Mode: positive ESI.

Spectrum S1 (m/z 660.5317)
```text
660.5347 : 100 (C44H70NO3+ (precursor))
437.3403 : 74 (C30H45O2+)
325.2166 : 39 (C22H29O2+)
213.0890 : 16 (C14H13O2+)
307.1282 : 9
419.2579 : 6 (C28H35O3+)
219.1760 : 2
281.2445 : 2
501.4860 : 2
519.5016 : 2
531.3699 : 2
615.5612 : 1
231.1702 : 1
501.4658 : 1
642.5137 : 1
175.1120 : 1
339.2851 : 1
308.3000 : 1
```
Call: Ion C44H70NO3+, likely [M+NH4]+ of C44H66O3; structure open. Estimated probability 0.70. Observed at 405 s.
Chance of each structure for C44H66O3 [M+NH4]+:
- CC(C)(C)CC(C)(C)c1ccc(O)c(Cc2cc(C(C)(C)CC(C)(C)C)cc(Cc3cc(C(C)(C)CC(C)(C)C)ccc3O)c2O)c1, p=20%
- 2,6-bis[(2-hydroxy-5-octylphenyl)methyl]-4-octylphenol, CCCCCCCCc1ccc(O)c(Cc2cc(CCCCCCCC)cc(Cc3cc(CCCCCCCC)ccc3O)c2O)c1, p=3%
- CC(C)(C)CC(C)(C)c1ccc(OC(C)(Oc2ccc(C(C)(C)CC(C)(C)C)cc2)Oc2ccc(C(C)(C)CC(C)(C)C)cc2)cc1, p=3%
- none of these, p=74%

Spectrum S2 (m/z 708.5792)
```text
708.5742 : 100 (C42H78NO7+ (precursor))
528.5135 : 30 (C36H66NO+ (loss of C6H12O6))
206.1895 : 19 (C14H24N+)
567.5507 : 19 (C40H71O+ (loss of C2H7NO6))
546.5259 : 6 (C36H68NO2+ (loss of C6H10O5))
234.2182 : 3
530.5337 : 3
566.5444 : 2
691.6160 : 2
684.4783 : 1
690.5818 : 1
189.1653 : 1
690.5008 : 1
184.0712 : 1
687.0262 : 1
185.0778 : 1
666.4486 : 1
665.5334 : 1
```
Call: Likely the lipid HexCer 36:2;O2 (C42H79NO8, [M+H-H2O]+). Estimated probability 0.75. Observed at 406 s.

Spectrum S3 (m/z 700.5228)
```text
700.5273 : 100 (C39H75NO7P+ (precursor))
337.2730 : 27 (C21H37O3+)
364.2623 : 12
559.5078 : 12 (C37H67O3+ (loss of C2H8NO4P))
311.2562 : 7 (C19H35O3+)
313.2747 : 6 (C19H37O3+)
551.5062 : 4
390.2762 : 3 (C20H41NO4P+)
427.3094 : 2
537.4930 : 2
388.2547 : 2
388.2716 : 2
577.5227 : 1
682.5358 : 1
682.5568 : 1
95.0851 : 1
279.2704 : 1
266.2883 : 1
```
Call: Tentatively the lipid PE O-34:3 (C39H74NO7P, [M+H]+). Estimated probability 0.55. Observed at 410 s.

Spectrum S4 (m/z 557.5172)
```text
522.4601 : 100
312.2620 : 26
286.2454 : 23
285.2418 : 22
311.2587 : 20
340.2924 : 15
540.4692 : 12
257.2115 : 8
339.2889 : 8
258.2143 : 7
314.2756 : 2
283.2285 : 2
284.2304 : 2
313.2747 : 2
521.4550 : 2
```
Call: Ranked ion formulas (unconfirmed): C34H69O5+ (36% of fragment height). Observed at 412 s.

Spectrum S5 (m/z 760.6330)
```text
184.0730 : 100 (C5H15NO4P+)
758.1669 : 21
125.0000 : 12 (C2H6O4P+)
184.8571 : 8
185.0656 : 7
184.9630 : 5
86.0975 : 5
185.1684 : 5
496.3398 : 4
522.3549 : 4
577.5191 : 4
504.3445 : 3
166.0629 : 3
478.3301 : 2
524.3724 : 2
```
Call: Ion C42H87N3O6P+, likely [M+NH4]+ of C42H83N2O6P; structure open. Estimated probability 0.80. Observed at 414 s.

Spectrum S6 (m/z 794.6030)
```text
794.6039 : 100 (C46H85NO7P+ (precursor))
653.5508 : 18
184.0726 : 16 (C5H15NO4P+)
367.3207 : 1 (C23H43O3+)
792.0698 : 1
```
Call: Tentatively the lipid PC O-38:5 (C46H84NO7P, [M+H]+). Estimated probability 0.50. Observed at 426 s.

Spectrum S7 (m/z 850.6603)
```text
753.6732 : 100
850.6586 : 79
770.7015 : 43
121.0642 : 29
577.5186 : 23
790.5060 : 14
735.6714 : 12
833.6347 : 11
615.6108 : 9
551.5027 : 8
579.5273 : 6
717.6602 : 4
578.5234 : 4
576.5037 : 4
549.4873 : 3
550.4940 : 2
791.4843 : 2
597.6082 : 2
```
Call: Losses from the precursor: NH3 to 833.6347, SO3 to 770.7015. Observed at 426 s.

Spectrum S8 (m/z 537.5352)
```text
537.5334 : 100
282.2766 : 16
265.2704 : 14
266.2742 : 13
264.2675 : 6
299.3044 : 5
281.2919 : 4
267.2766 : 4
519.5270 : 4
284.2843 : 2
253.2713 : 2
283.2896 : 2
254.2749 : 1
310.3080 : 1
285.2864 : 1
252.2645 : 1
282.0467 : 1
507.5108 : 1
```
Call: Ion formula probably C34H69N2O2+. Observed at 430 s.

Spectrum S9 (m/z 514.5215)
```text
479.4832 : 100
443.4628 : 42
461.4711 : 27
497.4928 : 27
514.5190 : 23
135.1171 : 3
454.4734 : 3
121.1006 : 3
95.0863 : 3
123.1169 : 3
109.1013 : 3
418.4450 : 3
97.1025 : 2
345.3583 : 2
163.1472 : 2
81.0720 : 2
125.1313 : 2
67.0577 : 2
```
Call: Losses from the precursor: NH3 to 497.4928, H2O + NH3 to 479.4832. Ranked ion formulas (unconfirmed): C32H68NO3+ (81% of fragment height). If C32H68NO3+: assigned ions: 497.4928 C32H65O3+, 479.4832 C32H63O2+, 461.4711 C32H61O+, 443.4628 C32H59+. Observed at 440 s.

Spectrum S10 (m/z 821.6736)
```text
821.6738 : 100 (C45H94N2O8P+ (precursor))
763.6038 : 40
184.0721 : 14 (C5H15NO4P+)
720.5560 : 6 (C39H79NO8P+ (loss of C6H15N))
579.5358 : 6 (C37H71O4+)
550.4940 : 5 (C31H69NO4P+)
762.6070 : 3
548.4761 : 3 (C31H67NO4P+)
549.4868 : 3
547.4681 : 2
185.0748 : 1
819.0406 : 1
```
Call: Ion formula probably C45H94N2O8P+. Estimated probability 0.59. Observed at 443 s.

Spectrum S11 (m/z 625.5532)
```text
354.2725 : 100
353.2696 : 81 (C21H37O4+)
548.4761 : 59 (C35H64O4+•)
608.4964 : 6
547.4742 : 5 (C35H63O4+ (loss of C2H10N2O))
237.2212 : 4 (C16H29O+)
238.2245 : 3
382.3057 : 3
59.0623 : 2
381.3007 : 2
219.2102 : 2
326.2422 : 1
325.2379 : 1
135.1178 : 1
121.1008 : 1
```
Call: Ion formula probably C37H73N2O5+. Another ion of the same compound would help confirm this. Estimated probability 0.54. Observed at 448 s.

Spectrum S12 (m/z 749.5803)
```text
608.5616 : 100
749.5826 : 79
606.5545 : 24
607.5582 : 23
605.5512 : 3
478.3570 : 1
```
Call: Losses from the precursor: C2H8NO4P to 608.5616. Ranked ion formulas (unconfirmed): C40H82N2O8P+ (100% of fragment height). Observed at 451 s.

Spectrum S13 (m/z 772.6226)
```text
772.6158 : 100 (C44H87NO7P+ (precursor))
631.5649 : 64 (C41H75O4+ (loss of C3H12NO3P))
184.0725 : 27 (C5H15NO4P+)
770.1535 : 2
124.9994 : 1
510.3882 : 1
```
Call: Ion C44H87NO7P+, likely [M+H]+ of C44H86NO7P; structure open. Likely class: Glycerophospholipids. A better scan would help confirm this. Estimated probability 0.77. Observed at 456 s.

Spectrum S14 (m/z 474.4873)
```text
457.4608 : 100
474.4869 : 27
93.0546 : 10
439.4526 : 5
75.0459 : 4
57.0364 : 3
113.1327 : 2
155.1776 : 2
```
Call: Losses from the precursor: NH3 to 457.4608. By mass alone: 93.0546 C3H9O3+. Observed at 457 s.

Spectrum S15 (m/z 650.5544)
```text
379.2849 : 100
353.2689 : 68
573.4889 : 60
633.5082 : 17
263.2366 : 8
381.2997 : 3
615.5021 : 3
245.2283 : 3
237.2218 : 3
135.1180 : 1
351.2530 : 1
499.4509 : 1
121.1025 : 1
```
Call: Ranked ion formulas (unconfirmed): C43H72NO3+ (91% of fragment height). Observed at 457 s.

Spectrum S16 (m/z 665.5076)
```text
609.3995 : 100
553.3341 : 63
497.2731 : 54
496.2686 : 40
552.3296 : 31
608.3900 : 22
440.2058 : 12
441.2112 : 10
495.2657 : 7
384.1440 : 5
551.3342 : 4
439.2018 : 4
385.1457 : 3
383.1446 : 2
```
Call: Ion formula probably C41H70NaO5+. Another ion of the same compound would help confirm this. Observed at 460 s.

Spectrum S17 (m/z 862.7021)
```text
700.6417 : 100 (C42H86NO6+ (loss of C6H10O5))
862.6900 : 87 (C48H96NO11+ (precursor))
682.6339 : 38 (C42H84NO5+ (loss of C6H12O6))
664.6336 : 5
803.5439 : 4
646.6163 : 4
282.2768 : 3
664.6083 : 3
184.0703 : 3
264.2652 : 3
679.5601 : 2
559.4056 : 2
789.5982 : 2
762.6232 : 2
845.7197 : 2
424.3788 : 2
575.5115 : 1
742.5071 : 1
```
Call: Tentatively CCCCCCCCCCCCCCC(O)C(O)C(COC1OC(CO)C(O)C(O)C1O)NC(=O)CCCCCCCCCCCCCCCCOCCCCOCCC or a related isomer (C48H95NO11, [M+H]+). Estimated probability 0.51. Observed at 461 s.
Chance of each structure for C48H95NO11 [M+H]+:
- CCCCCCCCCCCCCCC(O)C(O)C(COC1OC(CO)C(O)C(O)C1O)NC(=O)CCCCCCCCCCCCCCCCOCCCCOCCC, p=5%
- CCCCCCCCCCCCCCC(O)C(O)C(COC1OC(CO)C(O)C(O)C1O)NC(=O)CCCCCCCCCCCCCCOCCCCCCOCCC, p=4%
- none of these, p=91%

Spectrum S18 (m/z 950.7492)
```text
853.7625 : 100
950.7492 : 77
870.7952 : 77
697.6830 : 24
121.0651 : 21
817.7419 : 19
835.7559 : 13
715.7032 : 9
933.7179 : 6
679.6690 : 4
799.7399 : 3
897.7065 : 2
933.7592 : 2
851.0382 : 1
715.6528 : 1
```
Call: Losses from the precursor: SO3 to 870.7952. By mass alone: 121.0651 C8H9O+. Observed at 461 s.

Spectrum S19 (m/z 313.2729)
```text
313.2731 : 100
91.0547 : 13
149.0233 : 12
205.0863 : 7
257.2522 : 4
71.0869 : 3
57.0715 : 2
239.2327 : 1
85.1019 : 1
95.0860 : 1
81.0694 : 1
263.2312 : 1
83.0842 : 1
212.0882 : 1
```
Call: Ion formula C19H37O3+; adduct and structure open. May be an in-source fragment. Observed at 475 s.

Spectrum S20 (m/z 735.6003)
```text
735.5987 : 100 (C40H84N2O7P+ (precursor))
594.5817 : 74 (C38H76NO3+ (loss of C2H8NO4P))
592.5741 : 20
593.5734 : 19
184.0712 : 3
591.5776 : 1
```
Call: Likely the lipid PE-Cer 38:0;O3 (C40H83N2O7P, [M+H]+). Estimated probability 0.78. Observed at 476 s.

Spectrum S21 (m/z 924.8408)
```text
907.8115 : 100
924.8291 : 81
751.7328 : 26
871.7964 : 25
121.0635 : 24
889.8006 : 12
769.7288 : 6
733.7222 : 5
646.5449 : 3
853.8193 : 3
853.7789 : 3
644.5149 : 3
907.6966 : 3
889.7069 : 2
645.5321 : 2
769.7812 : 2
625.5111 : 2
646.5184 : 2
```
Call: Losses from the precursor: NH3 to 907.8115, H2O + NH3 to 889.8006. Observed at 481 s.

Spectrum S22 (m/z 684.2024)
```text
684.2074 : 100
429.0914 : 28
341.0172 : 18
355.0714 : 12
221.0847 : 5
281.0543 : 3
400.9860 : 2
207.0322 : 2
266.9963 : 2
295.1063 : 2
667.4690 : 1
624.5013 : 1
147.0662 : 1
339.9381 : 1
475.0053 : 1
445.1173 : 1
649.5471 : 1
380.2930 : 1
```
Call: Reads as siloxane background ion. Estimated probability 0.95. Observed at 485 s.

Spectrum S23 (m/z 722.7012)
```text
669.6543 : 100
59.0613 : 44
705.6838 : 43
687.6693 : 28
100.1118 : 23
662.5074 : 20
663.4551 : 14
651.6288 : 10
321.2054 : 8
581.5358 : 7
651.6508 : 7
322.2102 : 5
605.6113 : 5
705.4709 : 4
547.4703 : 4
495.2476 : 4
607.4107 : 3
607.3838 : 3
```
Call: By mass alone: 100.1118 C6H14N+, 59.0613 C2H7N2+. Observed at 506 s.

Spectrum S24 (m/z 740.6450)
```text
740.6357 : 100 (C44H86NO7+ (precursor))
467.3736 : 36 (C28H51O5+)
551.5035 : 12 (C35H67O4+ (loss of C9H19NO3))
599.5080 : 10
697.4856 : 5
453.3492 : 4
705.6068 : 3
723.6022 : 3
88.1120 : 3
565.5118 : 2
577.5168 : 2 (C37H69O4+ (loss of C7H17NO3))
723.7154 : 2
350.3551 : 1
441.3140 : 1
610.5632 : 1
723.4199 : 1
722.5974 : 1
118.0852 : 1
```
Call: Ion formula probably C44H86NO7+. A better scan would help confirm this. Estimated probability 0.70. Observed at 506 s.

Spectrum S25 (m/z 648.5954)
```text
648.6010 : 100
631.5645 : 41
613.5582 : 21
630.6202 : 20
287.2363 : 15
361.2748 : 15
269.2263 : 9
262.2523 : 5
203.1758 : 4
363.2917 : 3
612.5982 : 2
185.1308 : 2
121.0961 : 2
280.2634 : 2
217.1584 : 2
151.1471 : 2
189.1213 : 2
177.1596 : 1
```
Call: Losses from the precursor: NH3 to 631.5645, H2O + NH3 to 613.5582. Observed at 515 s.

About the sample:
Sample origin: Aedes albopictus
Sample: treatment: long day photoperiod (16h light:8h dark), non-diapause; time: 11 days post-oviposition; material: eggs; method: QTOF positive mode
Title: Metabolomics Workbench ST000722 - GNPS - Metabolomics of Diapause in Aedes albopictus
